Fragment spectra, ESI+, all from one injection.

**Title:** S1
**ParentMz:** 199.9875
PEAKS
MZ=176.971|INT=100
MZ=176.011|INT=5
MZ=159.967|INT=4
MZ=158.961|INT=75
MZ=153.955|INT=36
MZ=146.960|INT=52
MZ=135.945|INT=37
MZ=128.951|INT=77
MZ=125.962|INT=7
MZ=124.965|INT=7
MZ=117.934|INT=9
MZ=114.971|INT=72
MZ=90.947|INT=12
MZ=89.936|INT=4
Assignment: Likely inorganic or metal-containing ion. Elutes at 10.3 min.

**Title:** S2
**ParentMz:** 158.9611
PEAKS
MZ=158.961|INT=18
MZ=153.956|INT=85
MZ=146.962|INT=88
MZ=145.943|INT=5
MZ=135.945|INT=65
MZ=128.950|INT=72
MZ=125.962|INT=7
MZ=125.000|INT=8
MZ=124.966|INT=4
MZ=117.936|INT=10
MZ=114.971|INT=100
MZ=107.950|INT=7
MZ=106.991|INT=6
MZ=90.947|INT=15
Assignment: Likely inorganic or metal-containing ion. Elutes at 10.4 min.

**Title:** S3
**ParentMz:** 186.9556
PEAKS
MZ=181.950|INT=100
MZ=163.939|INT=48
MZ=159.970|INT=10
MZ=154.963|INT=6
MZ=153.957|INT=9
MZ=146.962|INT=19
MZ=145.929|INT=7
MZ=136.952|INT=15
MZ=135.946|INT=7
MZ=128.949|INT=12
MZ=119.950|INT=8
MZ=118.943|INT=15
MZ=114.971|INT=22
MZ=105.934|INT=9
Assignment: Likely inorganic or metal-containing ion. Elutes at 10.4 min.

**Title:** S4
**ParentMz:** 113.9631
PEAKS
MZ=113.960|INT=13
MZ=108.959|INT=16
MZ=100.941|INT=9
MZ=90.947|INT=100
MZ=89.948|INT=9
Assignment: Likely iron adduct ion: FeC2H4NO+. A better scan would help confirm this. Elutes at 10.4 min.

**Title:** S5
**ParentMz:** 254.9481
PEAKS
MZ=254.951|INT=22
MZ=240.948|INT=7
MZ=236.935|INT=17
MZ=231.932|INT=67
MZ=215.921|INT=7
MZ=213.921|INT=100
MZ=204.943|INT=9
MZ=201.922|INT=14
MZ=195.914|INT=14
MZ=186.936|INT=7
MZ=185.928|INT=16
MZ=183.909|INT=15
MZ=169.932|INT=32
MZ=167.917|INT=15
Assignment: Likely inorganic or metal-containing ion. Elutes at 10.4 min.

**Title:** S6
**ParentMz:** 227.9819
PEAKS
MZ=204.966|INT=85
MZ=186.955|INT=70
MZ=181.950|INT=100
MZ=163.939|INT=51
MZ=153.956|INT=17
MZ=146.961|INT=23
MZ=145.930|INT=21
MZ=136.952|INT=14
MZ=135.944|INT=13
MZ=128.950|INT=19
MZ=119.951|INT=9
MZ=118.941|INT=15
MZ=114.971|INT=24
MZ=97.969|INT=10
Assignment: Likely inorganic or metal-containing ion. Elutes at 10.4 min.

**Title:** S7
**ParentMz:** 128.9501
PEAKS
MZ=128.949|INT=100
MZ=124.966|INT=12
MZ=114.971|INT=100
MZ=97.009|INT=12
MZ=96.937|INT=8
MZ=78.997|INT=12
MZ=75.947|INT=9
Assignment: The ion is C2H3Cl2O2+. A better scan would help confirm this. Some main peaks are unassigned, so the spectrum may be mixed. Elutes at 10.4 min.

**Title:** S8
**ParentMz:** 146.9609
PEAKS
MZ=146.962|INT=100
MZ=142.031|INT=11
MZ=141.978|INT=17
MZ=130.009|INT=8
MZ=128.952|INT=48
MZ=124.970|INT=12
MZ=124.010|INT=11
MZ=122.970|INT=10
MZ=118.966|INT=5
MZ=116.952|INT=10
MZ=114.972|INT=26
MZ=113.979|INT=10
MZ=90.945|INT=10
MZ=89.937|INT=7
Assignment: Ion formula probably C2H5Cl2O3+. Another ion of the same compound would help confirm this. Elutes at 10.5 min.

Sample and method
Species: Homo sapiens
Instrument: maXis
Material: feces (swab extract)
Extract: 90% ethanol
Dataset: AMG 500 09202016
Repository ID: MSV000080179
